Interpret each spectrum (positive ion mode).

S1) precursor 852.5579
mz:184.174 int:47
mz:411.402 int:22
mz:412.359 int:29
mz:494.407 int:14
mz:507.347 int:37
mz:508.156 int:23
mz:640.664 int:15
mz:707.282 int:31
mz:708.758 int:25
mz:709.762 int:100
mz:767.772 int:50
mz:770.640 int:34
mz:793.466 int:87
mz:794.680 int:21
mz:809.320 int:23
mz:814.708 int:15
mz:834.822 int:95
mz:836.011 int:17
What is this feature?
Best ion formula, uncertain: C43H83NO13P+. Some main peaks are unassigned, so the spectrum may be mixed. Retention time: 920 s.

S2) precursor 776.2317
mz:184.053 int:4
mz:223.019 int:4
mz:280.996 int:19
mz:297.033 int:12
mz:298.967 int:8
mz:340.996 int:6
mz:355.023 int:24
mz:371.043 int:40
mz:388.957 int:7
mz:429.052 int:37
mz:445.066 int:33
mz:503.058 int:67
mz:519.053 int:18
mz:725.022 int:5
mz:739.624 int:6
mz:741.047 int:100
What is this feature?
Likely siloxane background ion. A better scan would help confirm this. Retention time: 831 s.

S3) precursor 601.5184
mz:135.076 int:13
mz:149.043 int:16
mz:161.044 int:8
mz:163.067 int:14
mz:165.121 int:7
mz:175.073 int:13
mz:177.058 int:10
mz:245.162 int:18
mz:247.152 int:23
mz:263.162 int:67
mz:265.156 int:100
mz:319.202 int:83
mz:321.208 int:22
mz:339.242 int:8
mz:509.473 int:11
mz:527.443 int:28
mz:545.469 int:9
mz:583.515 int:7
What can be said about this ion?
Best ion formula, uncertain: C39H69O4+. A better scan would help confirm this. Retention time: 931 s.

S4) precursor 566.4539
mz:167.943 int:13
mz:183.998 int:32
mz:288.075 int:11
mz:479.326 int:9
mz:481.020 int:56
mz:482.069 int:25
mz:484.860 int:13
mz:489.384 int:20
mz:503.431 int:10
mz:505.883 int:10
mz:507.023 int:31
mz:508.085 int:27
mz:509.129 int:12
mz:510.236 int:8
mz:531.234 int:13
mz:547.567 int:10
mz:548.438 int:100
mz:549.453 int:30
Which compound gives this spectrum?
Ion formula C30H65NO6P+; adduct and structure open. A better scan would help confirm this. Retention time: 887 s.

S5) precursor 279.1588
mz:149.023 int:100 "C8H5O3+ loss of C8H18O"
mz:220.970 int:4
mz:262.180 int:3
Which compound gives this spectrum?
Likely formula C16H22O4 ([M+H]+, ion C16H23O4+). Class: Benzene and substituted derivatives. Retention time: 890 s.
Structure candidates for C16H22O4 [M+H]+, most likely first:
Dibutyl phthalate, CCCCOC(=O)c1ccccc1C(=O)OCCCC (0.30)
Diisobutyl phthalate, CC(C)COC(=O)c1ccccc1C(=O)OCC(C)C (0.11)
MEHP, CCCCC(CC)COC(=O)c1ccccc1C(=O)O (0.07)
Octyl hydrogen phthalate, CCCCCCCCOC(=O)c1ccccc1C(=O)O (0.05)
something else (0.47)

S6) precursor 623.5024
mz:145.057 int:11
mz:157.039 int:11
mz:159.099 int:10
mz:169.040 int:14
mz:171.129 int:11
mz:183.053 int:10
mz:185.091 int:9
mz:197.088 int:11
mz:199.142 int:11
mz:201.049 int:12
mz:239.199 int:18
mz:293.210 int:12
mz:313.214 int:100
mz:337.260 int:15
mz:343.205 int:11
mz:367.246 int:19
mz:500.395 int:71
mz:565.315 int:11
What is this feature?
Ion formula C41H67O4+; adduct and structure open. A better scan would help confirm this. Some main peaks are unassigned, so the spectrum may be mixed. Retention time: 884 s.

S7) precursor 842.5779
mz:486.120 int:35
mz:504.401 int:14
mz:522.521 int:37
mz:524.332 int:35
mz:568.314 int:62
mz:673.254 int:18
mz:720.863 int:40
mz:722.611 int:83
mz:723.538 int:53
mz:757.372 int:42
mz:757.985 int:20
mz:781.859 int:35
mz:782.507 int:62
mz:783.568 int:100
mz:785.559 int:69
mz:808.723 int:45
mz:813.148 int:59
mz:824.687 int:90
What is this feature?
Best ion formula, uncertain: C50H76N5O6+. This ion alone may not settle the call. Retention time: 873 s.

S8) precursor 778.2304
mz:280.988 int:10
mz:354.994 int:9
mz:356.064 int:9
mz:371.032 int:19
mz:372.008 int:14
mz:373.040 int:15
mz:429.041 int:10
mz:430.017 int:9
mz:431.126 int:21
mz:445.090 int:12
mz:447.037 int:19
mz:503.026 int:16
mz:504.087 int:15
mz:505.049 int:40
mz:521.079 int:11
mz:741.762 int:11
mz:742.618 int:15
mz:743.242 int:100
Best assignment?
Likely siloxane background ion. A better scan would help confirm this. Retention time: 832 s.

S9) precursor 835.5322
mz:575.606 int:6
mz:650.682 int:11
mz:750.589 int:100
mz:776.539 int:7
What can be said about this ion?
Best ion formula, uncertain: C48H76NaO10+. Some main peaks are unassigned, so the spectrum may be mixed. Retention time: 926 s.

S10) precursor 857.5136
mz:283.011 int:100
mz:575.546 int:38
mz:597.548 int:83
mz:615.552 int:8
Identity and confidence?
Best ion formula, uncertain: C43H79NaO13P+. A better scan would help confirm this. Retention time: 918 s.

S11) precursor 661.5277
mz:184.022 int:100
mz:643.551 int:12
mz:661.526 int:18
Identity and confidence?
Best ion formula, uncertain: C36H74N2O6P+. A better scan would help confirm this. Some main peaks are unassigned, so the spectrum may be mixed. Retention time: 898 s.

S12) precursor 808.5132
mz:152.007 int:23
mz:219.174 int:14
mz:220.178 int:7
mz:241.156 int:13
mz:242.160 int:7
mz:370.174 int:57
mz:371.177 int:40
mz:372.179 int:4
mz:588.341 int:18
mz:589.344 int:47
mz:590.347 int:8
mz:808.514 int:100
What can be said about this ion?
Best ion formula, uncertain: C48H69N3NaO6+. The selected precursor is its M+2 isotope peak. Retention time: 869 s.

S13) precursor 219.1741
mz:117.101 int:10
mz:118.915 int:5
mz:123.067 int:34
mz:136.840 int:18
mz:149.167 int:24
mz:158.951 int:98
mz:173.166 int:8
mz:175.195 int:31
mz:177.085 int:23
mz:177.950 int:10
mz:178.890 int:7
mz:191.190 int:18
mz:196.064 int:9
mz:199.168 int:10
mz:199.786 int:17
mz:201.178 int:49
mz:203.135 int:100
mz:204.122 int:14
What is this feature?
Best ion formula, uncertain: C15H23O+. A better scan would help confirm this. Some main peaks are unassigned, so the spectrum may be mixed. Retention time: 877 s.

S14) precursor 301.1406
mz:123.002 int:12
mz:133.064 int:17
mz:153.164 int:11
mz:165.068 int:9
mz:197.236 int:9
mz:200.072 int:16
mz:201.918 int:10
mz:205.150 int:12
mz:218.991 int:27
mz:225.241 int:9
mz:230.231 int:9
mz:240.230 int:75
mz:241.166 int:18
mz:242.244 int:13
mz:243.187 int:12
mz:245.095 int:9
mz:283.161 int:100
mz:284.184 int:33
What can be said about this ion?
Ion formula C16H22NaO4+; adduct and structure open. This ion alone may not settle the call. Some main peaks are unassigned, so the spectrum may be mixed. Retention time: 855 s.

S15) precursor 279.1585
mz:149.023 int:100 "C8H5O3+ loss of C8H18O"
mz:262.181 int:4
Best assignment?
Likely formula C16H22O4 ([M+H]+, ion C16H23O4+). Class: Benzene and substituted derivatives. Retention time: 869 s.
Structure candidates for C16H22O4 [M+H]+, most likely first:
Diisobutyl phthalate, CC(C)COC(=O)c1ccccc1C(=O)OCC(C)C (0.29)
Dibutyl phthalate, CCCCOC(=O)c1ccccc1C(=O)OCCCC (0.07)
Octyl hydrogen phthalate, CCCCCCCCOC(=O)c1ccccc1C(=O)O (0.06)
MEHP, CCCCC(CC)COC(=O)c1ccccc1C(=O)O (0.05)
something else (0.53)

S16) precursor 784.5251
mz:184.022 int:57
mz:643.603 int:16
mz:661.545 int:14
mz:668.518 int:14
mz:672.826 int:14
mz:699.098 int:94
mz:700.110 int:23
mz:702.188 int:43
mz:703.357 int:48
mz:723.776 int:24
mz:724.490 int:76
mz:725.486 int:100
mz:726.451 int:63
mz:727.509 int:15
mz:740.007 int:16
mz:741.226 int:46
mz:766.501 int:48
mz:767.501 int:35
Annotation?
Best ion formula, uncertain: C46H75NO7P+. A better scan would help confirm this. Retention time: 871 s.

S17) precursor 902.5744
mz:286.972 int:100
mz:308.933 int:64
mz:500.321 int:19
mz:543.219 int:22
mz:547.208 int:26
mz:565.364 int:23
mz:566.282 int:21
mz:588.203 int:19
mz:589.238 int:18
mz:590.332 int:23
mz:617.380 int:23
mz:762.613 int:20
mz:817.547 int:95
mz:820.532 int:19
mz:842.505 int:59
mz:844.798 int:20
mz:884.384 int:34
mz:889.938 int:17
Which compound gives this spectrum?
Best ion formula, uncertain: C47H85NO13P+. This ion alone may not settle the call. Retention time: 927 s.

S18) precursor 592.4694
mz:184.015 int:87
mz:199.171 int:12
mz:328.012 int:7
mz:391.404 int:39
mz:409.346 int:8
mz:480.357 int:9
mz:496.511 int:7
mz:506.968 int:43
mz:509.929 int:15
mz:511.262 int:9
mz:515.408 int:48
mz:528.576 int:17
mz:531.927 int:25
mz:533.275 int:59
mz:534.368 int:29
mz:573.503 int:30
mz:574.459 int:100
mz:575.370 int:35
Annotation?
Ion formula C32H67NO6P+; adduct and structure open. A better scan would help confirm this. Retention time: 882 s.

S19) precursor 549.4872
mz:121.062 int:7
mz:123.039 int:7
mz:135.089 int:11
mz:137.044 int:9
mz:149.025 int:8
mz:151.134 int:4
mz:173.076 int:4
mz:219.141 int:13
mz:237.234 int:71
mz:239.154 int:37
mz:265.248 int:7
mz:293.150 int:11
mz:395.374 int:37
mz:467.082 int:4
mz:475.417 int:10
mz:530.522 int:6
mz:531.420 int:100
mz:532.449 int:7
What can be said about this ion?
Ion formula C35H65O4+; adduct and structure open. A better scan would help confirm this. Some main peaks are unassigned, so the spectrum may be mixed. Retention time: 889 s.

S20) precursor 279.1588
mz:149.023 int:100 "C8H5O3+ loss of C8H18O"
mz:262.179 int:4
What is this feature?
Likely formula C16H22O4 ([M+H]+, ion C16H23O4+). Class: Benzene and substituted derivatives. Retention time: 839 s.
Structure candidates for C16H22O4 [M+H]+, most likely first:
Dibutyl phthalate, CCCCOC(=O)c1ccccc1C(=O)OCCCC (0.30)
Diisobutyl phthalate, CC(C)COC(=O)c1ccccc1C(=O)OCC(C)C (0.08)
MEHP, CCCCC(CC)COC(=O)c1ccccc1C(=O)O (0.05)
Octyl hydrogen phthalate, CCCCCCCCOC(=O)c1ccccc1C(=O)O (0.05)
something else (0.52)

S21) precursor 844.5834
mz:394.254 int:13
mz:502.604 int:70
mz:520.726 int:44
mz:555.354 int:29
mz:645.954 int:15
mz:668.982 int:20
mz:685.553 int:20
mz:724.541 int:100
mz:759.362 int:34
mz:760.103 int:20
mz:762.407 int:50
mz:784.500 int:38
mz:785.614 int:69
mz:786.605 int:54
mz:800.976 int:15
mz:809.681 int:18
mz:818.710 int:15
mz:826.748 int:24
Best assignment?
Best ion formula, uncertain: C49H83NO8P+. Retention time: 873 s.

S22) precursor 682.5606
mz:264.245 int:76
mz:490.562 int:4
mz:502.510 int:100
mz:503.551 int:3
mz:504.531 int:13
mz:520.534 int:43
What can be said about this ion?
Likely inorganic or metal-containing ion. Retention time: 859 s.

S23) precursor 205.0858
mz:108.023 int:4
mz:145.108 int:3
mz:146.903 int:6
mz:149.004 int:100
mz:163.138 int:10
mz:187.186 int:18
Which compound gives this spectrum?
Best ion formula, uncertain: C12H13O3+. A better scan would help confirm this. Some main peaks are unassigned, so the spectrum may be mixed. Retention time: 888 s.

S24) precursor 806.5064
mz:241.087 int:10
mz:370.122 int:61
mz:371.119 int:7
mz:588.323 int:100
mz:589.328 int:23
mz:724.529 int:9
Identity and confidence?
Best ion formula, uncertain: C48H69N3NaO6+. A better scan would help confirm this. Retention time: 874 s.

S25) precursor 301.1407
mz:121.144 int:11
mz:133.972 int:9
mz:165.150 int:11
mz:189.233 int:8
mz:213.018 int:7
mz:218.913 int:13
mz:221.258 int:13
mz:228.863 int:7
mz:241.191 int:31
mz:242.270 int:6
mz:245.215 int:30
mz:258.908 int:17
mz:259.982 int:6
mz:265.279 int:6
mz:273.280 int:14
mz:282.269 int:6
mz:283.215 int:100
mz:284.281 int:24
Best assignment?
Best ion formula, uncertain: C16H22NaO4+. This ion alone may not settle the call. Some main peaks are unassigned, so the spectrum may be mixed. Retention time: 901 s.

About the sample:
Sample origin: Homo sapiens
Instrument: LTQ Velos ETD
Clinical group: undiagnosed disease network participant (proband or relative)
Material: blood plasma
Method: LC-MS/MS lipidomics positive mode
Data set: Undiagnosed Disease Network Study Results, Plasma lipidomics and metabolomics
